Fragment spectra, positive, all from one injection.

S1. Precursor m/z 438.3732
Mid-size peaks [5-30%] at m/z 83.084 55.055 [C4H7+] 107.085 [C8H11+] 97.101 [C7H13+] 137.131 147.116 [C11H15+] 82.073 105.069.
Big peaks [30-100%] at m/z 67.054 [C5H7+] 81.069 [C6H9+] 109.101 [C8H13+] 121.100 [C9H13+] 95.085 [C7H11+] 79.054 [C6H7+] 93.069 161.131 [C12H17+] 135.117 [C10H15+] 91.054 [C7H7+] 133.100 [C10H13+] 119.085 [C9H11+] 123.116 69.069 [C5H9+].
C30H48NO+; most likely C30H47NO as [M+H]+. No structure assigned. Retention time: 547 s.

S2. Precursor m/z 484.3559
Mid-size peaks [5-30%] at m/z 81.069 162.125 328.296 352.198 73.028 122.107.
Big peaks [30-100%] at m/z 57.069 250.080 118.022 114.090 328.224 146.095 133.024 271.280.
Low-mass fragments fit 73.028 C3H5O2+, 57.069 C4H9+. No confident formula. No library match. Retention time: 547 s.

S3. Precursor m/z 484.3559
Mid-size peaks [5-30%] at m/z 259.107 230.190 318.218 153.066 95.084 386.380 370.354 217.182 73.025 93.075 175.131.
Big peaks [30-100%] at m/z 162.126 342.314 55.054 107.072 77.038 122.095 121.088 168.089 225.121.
Losses from the precursor: H3PO4 to 386.380. Low-mass fragments fit 77.038 C6H5+, 55.054 C4H7+. No confident formula. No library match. Retention time: 547 s.

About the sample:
Organism or sample type: Tunicata
MS platform: 6545 Q-TOF LC/MS
Preparation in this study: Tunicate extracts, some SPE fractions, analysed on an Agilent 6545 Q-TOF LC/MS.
Material: tunicate
Method: Agilent 6545 Q-TOF LC/MS
Study: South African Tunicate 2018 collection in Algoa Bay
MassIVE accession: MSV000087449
